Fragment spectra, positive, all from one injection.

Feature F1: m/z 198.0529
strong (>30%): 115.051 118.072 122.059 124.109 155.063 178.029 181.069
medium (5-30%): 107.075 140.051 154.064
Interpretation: The ion is C10H9NNaO2+. This ion alone may not settle the call. Much of the strong signal is not assigned to this ion. Elutes at 12.3 min.

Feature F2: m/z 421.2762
strong (>30%): 98.056 114.090 138.127 [C9H16N+] 154.074 211.153
medium (5-30%): 127.084 155.079 155.154 [C9H19N2+] 183.152 212.156
Interpretation: Tentative composition C22H37N4O4+. Estimated probability 0.65. Elutes at 12.6 min.
Ranked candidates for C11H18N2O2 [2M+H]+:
  Cyclo(proline-leucine), CC(C)CC1NC(=O)C2CCCN2C1=O (0.30)
  something else (0.70)

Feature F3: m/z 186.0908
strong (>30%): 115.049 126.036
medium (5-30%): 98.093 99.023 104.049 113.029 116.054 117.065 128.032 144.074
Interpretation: Tentative composition C12H12NO+. This ion alone may not settle the call. Much of the strong signal is not assigned to this ion. Elutes at 14.9 min.

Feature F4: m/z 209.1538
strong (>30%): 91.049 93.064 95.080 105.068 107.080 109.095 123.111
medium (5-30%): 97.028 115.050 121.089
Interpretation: Tentative composition C13H21O2+. The call may need more than this one scan. Much of the strong signal is not assigned to this ion. Elutes at 20.1 min.

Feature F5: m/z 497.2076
strong (>30%): 113.059 [C6H9O2+] 136.038
medium (5-30%): 102.051 108.045 [C6H6NO+] 114.063 126.053 [C6H8NO2+] 154.051 [C7H8NO3+] 164.035 [C8H6NO3+] 265.081 [C12H13N2O5+] 283.093 [C12H15N2O6+]
Interpretation: Tentative composition C23H33N2O10+. Estimated probability 0.56. Elutes at 22.6 min.

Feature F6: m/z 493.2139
strong (>30%): 136.039 [C7H6NO2+] 265.083 [C12H13N2O5+]
medium (5-30%): 108.043 [C6H6NO+] 126.053 [C6H8NO2+] 137.042 146.027 154.050 [C7H8NO3+] 164.035 [C8H6NO3+] 266.085
weak (<5%): 135.055
Interpretation: Tentative composition C24H33N2O9+. Estimated probability 0.65. Elutes at 26.4 min.

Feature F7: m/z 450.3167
strong (>30%): 414.301 [C26H40NO3+ (2 H2O lost)] 415.303
medium (5-30%): 105.069 [C8H9+] 107.084 [C8H11+] 119.083 321.257 [C24H33+] 339.269 [C24H35O+] 416.306
weak (<5%): 340.272 432.310 [C26H42NO4+ (H2O lost)]
Interpretation: Likely glycodeoxycholic acid, CC(CCC(=O)NCC(=O)O)C1CCC2C3CCC4CC(O)CCC4(C)C3CC(O)C12C (C26H43NO5, [M+H]+). Likely class: Steroids and steroid derivatives. Estimated probability 0.70. Elutes at 26.9 min.
Ranked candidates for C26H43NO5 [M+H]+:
  glycodeoxycholic acid, CC(CCC(=O)NCC(=O)O)C1CCC2C3CCC4CC(O)CCC4(C)C3CC(O)C12C (0.70)
  Glycoursodeoxycholic acid, CC(CCC(=O)NCC(=O)O)C1CCC2C3C(O)CC4CC(O)CCC4(C)C3CCC12C (0.05)
  something else (0.25)

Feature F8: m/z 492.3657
strong (>30%): 100.072 456.349 [C29H46NO3+ (2 H2O lost)] 457.350 474.359 [C29H48NO4+ (H2O lost)]
medium (5-30%): 105.068 107.085 [C8H11+] 339.268 458.354 475.361 492.368 [precursor]
Interpretation: C29H50NO5+; most likely C29H49NO5 as [M+H]+. No structure assigned. Likely class: Steroids and steroid derivatives. Estimated probability 0.87. Elutes at 27.8 min.
Ranked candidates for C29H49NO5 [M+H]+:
  CC(CCC(=O)NCCCCC(=O)O)C1CCC2C3CC(O)C4CC(O)CCC4(C)C3CCC12C (in silico) (0.06)
  Val-UDCA, CC(C)C(NC(=O)CCC(C)C1CCC2C3C(O)CC4CC(O)CCC4(C)C3CCC12C)C(=O)O (0.04)
  something else (0.90)

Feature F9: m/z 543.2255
strong (>30%): 287.062 380.203 543.231 [precursor]
medium (5-30%): 243.073 279.155 288.064 381.205 541.338
weak (<5%): 259.069 [C11H12N2NaO4+] 301.144
Interpretation: [M+Na]+ of C26H36N2O9; a weak lead is Antimycin A3, CCCCC1C(=O)OC(C)C(NC(=O)c2cccc(NC=O)c2O)C(=O)OC(C)C1OC(=O)CC(C)C or something close to it. Estimated probability 0.68. Elutes at 28.4 min.
Ranked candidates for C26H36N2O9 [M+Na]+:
  Antimycin A3, CCCCC1C(=O)OC(C)C(NC(=O)c2cccc(NC=O)c2O)C(=O)OC(C)C1OC(=O)CC(C)C (0.26)
  CCCCCC1C(=O)OC(C)C(NC(=O)c2cccc(NC=O)c2O)C(=O)OC(C)C1C(=O)OC(C)C (0.08)
  something else (0.66)

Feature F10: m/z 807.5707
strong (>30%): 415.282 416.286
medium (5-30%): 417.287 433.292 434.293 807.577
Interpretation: Tentative composition C48H80NaO8+. A better scan would help confirm this. Estimated probability 0.77. Elutes at 28.8 min.

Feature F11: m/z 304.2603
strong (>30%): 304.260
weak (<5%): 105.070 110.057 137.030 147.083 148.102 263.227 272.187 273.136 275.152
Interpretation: Tentative composition C18H35NNaO+. This ion alone may not settle the call. Elutes at 31.5 min.

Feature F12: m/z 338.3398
strong (>30%): 303.304 [C22H39+ (H2O + NH3 lost)] 321.313 [C22H41O+ (NH3 lost)] 338.340 [precursor]
medium (5-30%): 95.081 97.092 100.072 109.102 [C8H13+] 111.106 114.090 322.317
Interpretation: A weak lead: FA 22:1 amide, C22H43NO, [M+H]+. Estimated probability 0.64. Elutes at 33.4 min.

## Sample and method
Organism or sample type: Streptomyces
Acquired on: GCT
Material: bacterial culture isolated from marine sponge
Setting: marine sponge-associated
Data set: Streptomyces from around Sabang island
Tags: Marine Bacteria, Streptomyces
